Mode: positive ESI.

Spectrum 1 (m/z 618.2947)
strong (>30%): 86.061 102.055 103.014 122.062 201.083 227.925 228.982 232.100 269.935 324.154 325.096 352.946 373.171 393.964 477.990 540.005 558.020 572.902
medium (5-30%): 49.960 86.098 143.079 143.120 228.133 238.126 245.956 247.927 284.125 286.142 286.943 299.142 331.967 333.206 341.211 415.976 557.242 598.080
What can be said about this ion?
Small ions: 102.055 C4H8NO2+, 86.061 C4H8NO+. Retention 3.1 min.

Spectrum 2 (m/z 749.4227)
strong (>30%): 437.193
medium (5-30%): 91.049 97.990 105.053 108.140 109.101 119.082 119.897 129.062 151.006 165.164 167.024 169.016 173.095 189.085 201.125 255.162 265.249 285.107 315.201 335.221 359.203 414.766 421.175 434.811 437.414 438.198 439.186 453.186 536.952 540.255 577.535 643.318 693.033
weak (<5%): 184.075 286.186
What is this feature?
Small ions: 165.164 C12H21+, 109.101 C8H13+. Retention 6.2 min.

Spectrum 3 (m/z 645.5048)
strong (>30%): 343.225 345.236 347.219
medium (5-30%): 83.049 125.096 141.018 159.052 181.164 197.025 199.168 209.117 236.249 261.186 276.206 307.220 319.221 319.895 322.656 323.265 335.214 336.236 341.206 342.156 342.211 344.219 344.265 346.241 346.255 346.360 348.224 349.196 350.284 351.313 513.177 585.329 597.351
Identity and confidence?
Tentative formulas, best first: C35H69N2O8+, score 0.15. Retention 7.6 min.

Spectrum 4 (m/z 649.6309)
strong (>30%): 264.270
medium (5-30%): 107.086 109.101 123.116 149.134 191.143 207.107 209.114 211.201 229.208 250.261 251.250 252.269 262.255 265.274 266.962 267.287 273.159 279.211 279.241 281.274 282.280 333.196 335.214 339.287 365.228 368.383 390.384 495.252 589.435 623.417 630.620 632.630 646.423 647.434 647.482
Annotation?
A weak lead: Cer 42:2;O2, C42H81NO3, [M+H]+. What was isolated is the M+1 isotope of that ion. Retention 10.2 min.

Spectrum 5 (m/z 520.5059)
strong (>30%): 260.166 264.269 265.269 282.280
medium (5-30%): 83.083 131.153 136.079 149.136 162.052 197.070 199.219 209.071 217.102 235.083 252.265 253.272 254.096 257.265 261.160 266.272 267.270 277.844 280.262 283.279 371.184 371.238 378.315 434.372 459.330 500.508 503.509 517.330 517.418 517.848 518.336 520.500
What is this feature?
A weak lead: Cer 34:1;O2, C34H67NO3, [M+H-H2O]+. Much of the strong signal is not assigned to this ion. Retention 11.6 min.

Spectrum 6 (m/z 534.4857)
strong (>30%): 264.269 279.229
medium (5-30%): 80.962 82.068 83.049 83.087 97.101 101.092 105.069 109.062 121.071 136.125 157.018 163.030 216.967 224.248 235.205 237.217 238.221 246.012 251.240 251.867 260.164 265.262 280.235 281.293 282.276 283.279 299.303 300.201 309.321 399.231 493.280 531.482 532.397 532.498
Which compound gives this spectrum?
Tentative composition C34H64NO3+. A better scan would help confirm this. Much of the strong signal is not assigned to this ion. Retention 12.4 min.

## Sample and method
Source given for the study: Homo sapiens
Acquired on: maXis
Preparation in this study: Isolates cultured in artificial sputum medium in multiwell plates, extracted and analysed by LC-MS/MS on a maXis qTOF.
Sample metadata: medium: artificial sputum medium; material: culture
Project: CF Strains ASM Media
MassIVE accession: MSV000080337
